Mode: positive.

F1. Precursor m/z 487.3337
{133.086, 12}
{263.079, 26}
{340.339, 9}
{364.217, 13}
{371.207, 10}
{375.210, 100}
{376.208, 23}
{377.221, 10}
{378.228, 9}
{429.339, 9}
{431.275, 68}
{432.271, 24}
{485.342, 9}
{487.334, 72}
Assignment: Ion formula C30H48O3P+; adduct and structure open. This scan alone may not settle the call. Observed at 8.5 min.

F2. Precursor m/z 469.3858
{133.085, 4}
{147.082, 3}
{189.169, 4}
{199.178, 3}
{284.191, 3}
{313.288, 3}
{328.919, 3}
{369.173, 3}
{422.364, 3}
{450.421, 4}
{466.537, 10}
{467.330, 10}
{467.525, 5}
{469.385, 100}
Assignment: Ion formula C26H54NaO5+; adduct and structure open. This ion alone may not settle the call. Observed at 8.5 min.

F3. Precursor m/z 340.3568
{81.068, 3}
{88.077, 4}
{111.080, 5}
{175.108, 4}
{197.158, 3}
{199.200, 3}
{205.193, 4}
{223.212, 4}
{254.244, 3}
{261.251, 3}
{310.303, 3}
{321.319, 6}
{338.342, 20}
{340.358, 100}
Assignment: Tentative composition C22H46NO+. Observed at 8.5 min.

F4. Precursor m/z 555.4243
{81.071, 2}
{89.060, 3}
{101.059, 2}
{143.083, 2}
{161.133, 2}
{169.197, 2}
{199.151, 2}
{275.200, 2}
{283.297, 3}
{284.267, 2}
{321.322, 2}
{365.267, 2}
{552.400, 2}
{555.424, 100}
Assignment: Ion formula C30H60NaO7+; adduct and structure open. This scan alone may not settle the call. Observed at 8.6 min.

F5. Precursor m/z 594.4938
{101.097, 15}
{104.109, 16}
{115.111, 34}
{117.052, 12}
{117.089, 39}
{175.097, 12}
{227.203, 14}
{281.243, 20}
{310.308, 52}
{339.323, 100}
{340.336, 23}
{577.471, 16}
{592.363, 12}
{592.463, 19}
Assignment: Tentative composition C32H68NO8+. This scan alone may not settle the call. Much of the strong signal is not assigned to this ion. Observed at 8.6 min.

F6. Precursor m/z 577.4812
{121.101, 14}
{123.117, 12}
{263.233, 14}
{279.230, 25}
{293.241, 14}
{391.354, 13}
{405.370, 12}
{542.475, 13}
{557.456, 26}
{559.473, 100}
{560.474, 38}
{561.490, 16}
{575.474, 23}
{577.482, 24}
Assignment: Ion formula C36H65O5+; adduct and structure open. Observed at 8.5 min.

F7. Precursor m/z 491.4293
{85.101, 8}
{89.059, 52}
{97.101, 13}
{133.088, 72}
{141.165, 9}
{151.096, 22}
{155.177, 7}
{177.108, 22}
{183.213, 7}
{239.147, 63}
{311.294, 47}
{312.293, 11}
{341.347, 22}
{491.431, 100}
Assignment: Likely formula C28H58O6 ([M+H]+, ion C28H59O6+). Observed at 8.5 min.

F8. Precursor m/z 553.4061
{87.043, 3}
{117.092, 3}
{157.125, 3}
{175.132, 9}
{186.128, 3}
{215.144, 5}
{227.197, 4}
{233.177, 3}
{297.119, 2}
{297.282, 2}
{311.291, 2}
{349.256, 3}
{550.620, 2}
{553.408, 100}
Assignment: Tentative composition C30H58NaO7+. This ion alone may not settle the call. Observed at 8.7 min.

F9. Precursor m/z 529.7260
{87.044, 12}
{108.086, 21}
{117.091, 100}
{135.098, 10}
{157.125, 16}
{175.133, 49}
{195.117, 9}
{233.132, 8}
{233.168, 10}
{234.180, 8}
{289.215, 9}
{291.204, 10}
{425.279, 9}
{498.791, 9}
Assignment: Low-mass fragments fit 117.091 C6H13O2+, 87.044 C4H7O2+. Observed at 8.6 min.

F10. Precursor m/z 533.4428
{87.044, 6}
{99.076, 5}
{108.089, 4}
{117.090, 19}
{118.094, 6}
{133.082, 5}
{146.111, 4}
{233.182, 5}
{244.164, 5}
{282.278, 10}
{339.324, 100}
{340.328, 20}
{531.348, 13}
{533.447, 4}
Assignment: Likely formula C30H60O7 ([M+H]+, ion C30H61O7+). This scan alone may not settle the call. Observed at 8.6 min.
Peak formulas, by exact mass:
  339.324 C22H43O2+ (loss of C8H18O5)
  87.044 C4H7O2+
Structure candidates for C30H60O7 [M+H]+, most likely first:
  CCCCCCCCCCCCCCCCCCCC(=O)OCCOCCOCCOCCOCCO (in silico) (16%)
  something else (84%)

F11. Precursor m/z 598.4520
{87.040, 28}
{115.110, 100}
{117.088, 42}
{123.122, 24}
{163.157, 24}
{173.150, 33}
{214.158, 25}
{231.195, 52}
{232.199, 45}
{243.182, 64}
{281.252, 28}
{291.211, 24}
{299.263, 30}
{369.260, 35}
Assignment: Tentative composition C30H64NO10+. This scan alone may not settle the call. Much of the strong signal is not assigned to this ion. Observed at 8.6 min.

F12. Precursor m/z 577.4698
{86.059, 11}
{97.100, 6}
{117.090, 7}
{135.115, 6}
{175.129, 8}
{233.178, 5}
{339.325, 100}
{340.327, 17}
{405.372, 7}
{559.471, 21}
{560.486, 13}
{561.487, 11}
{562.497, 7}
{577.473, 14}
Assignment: Tentative composition C32H65O8+. This scan alone may not settle the call. Observed at 8.6 min.
Peak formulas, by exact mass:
  577.473 C32H65O8+ precursor
  339.325 C22H43O2+
  117.090 C6H13O2+
Structure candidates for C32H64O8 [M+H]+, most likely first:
  CCCCCCCCCCCCCCCCCC(=O)OCCCCOCCOCCOCCOCCOCCO (17%)
  CCCCCCCCC=CCCCCCCCCOCCOCCOCCOCCOCCOCCOCCO (3%)
  something else (80%)

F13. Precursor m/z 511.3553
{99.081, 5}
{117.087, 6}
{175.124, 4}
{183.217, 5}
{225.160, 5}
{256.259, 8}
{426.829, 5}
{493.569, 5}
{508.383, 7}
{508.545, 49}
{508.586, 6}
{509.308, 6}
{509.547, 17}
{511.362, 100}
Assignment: Low-mass fragments fit 99.081 C6H11O+. Observed at 8.5 min.

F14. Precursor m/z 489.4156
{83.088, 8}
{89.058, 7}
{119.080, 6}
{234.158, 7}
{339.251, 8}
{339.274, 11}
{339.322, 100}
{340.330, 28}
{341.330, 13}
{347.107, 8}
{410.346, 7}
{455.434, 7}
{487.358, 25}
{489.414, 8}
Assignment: Ion formula C28H57O6+; adduct and structure open. This scan alone may not settle the call. Much of the strong signal is not assigned to this ion. Observed at 8.7 min.

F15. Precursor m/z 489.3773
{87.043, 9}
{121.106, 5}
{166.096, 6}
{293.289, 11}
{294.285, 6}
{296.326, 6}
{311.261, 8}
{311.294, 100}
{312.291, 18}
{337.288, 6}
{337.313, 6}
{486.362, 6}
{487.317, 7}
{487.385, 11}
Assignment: Ion formula C27H53O7+; adduct and structure open. This scan alone may not settle the call. Observed at 8.4 min.
Peak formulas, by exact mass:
  311.294 C20H39O2+ (loss of C7H14O5)
  87.043 C4H7O2+

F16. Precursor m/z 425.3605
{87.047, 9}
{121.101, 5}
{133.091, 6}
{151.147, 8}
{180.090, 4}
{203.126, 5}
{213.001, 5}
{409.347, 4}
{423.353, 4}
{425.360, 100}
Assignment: Tentative composition C26H49O4+. This scan alone may not settle the call. Observed at 8.5 min.

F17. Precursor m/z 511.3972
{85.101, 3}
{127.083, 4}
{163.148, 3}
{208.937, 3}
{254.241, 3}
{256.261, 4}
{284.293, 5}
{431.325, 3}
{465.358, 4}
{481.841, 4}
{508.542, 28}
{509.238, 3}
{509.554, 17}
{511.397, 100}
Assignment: Tentative composition C28H56NaO6+. This scan alone may not settle the call. Observed at 8.7 min.

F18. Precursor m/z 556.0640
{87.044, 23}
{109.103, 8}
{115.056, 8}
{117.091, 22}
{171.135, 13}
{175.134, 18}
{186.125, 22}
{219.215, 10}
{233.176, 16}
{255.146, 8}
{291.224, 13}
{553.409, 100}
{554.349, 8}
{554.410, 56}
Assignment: Low-mass fragments fit 87.044 C4H7O2+. Observed at 8.7 min.

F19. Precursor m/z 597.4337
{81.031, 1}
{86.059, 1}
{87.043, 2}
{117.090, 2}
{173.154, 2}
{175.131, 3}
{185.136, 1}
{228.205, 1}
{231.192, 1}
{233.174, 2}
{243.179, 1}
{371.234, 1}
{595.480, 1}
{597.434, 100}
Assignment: Low-mass fragments fit 173.154 C10H21O2+, 86.059 C4H8NO+. Observed at 8.6 min.

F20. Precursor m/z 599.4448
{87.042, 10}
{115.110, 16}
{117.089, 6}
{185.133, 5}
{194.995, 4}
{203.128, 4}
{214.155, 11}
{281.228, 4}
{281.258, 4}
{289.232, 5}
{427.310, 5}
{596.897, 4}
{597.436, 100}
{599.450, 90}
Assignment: Tentative composition C32H64NaO8+. This scan alone may not settle the call. Observed at 8.6 min.

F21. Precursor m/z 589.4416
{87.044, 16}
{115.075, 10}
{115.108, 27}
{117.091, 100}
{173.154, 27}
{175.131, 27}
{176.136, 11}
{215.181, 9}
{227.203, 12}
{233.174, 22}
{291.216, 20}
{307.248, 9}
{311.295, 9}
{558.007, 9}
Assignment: Tentative composition C36H61O6+. This scan alone may not settle the call. Observed at 8.6 min.
Peak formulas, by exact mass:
  311.295 C20H39O2+
  307.248 C16H35O5+
  291.216 C15H31O5+
  233.174 C12H25O4+
  175.131 C9H19O3+
  173.154 C10H21O2+
  117.091 C6H13O2+
  115.075 C6H11O2+
  87.044 C4H7O2+

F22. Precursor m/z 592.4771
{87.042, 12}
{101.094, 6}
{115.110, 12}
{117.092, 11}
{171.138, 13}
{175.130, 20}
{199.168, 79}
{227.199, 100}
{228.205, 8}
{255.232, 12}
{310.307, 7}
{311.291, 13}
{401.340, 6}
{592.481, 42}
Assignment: Tentative composition C32H66NO8+. This ion alone may not settle the call. Observed at 8.7 min.
Peak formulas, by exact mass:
  592.481 C32H66NO8+ precursor
  255.232 C16H31O2+
  227.199 C14H27O2+
  199.168 C12H23O2+
  171.138 C10H19O2+

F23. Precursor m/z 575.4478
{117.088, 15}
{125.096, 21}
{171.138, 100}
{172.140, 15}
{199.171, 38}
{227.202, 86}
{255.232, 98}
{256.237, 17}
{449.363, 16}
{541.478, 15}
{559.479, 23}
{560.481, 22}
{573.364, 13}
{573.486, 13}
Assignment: Tentative composition C32H63O8+. This scan alone may not settle the call. Observed at 8.7 min.

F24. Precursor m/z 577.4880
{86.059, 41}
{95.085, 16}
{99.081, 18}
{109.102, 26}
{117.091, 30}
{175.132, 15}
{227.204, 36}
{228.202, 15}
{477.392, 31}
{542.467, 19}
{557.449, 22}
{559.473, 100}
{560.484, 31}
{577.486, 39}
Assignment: Low-mass fragments fit 109.102 C8H13+, 99.081 C6H11O+, 95.085 C7H11+, 86.059 C4H8NO+. Observed at 8.6 min.

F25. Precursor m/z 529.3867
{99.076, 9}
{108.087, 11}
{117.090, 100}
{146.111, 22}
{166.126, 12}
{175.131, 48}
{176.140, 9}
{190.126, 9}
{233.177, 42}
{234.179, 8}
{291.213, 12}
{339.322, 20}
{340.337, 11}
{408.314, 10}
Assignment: Tentative composition C33H53O5+. This scan alone may not settle the call. Observed at 8.6 min.

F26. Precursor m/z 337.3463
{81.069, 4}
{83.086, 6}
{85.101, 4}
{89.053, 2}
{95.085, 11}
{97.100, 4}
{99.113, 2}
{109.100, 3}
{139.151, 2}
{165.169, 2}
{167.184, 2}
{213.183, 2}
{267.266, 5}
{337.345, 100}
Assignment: Tentative composition C23H45O+. Observed at 8.6 min.
Peak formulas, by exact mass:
  337.345 C23H45O+ precursor
  267.266 C18H35O+ (loss of C5H10)
  109.100 C8H13+
  97.100 C7H13+
  95.085 C7H11+
  85.101 C6H13+
  83.086 C6H11+
  81.069 C6H9+

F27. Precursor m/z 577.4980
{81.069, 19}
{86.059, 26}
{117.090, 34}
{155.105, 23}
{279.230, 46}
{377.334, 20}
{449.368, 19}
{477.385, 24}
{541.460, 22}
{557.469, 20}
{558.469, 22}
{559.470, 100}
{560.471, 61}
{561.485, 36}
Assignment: Mass differences fit NH3 to 560.471. Low-mass fragments fit 86.059 C4H8NO+, 81.069 C6H9+. Observed at 8.5 min.

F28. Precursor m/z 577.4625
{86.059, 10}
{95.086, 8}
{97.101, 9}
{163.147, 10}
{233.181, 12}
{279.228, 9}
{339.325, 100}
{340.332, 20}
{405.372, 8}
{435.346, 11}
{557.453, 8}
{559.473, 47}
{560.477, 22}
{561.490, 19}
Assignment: Low-mass fragments fit 97.101 C7H13+, 95.086 C7H11+, 86.059 C4H8NO+. Observed at 8.6 min.

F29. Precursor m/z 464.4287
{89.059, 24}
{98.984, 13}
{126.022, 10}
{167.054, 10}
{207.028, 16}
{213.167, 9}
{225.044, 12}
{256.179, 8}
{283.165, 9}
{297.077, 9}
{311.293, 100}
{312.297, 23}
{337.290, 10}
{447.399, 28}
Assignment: Tentative composition C26H58NO5+. This scan alone may not settle the call. Much of the strong signal is not assigned to this ion. Observed at 8.5 min.

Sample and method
Organism or sample type: Homo sapiens
MS platform: maXis
Study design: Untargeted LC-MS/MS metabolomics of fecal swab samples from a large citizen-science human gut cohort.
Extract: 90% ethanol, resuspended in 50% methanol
Material: feces
Clinical group: unhealthy (not otherwise specified)
Data set: AmericanGut3K dataset
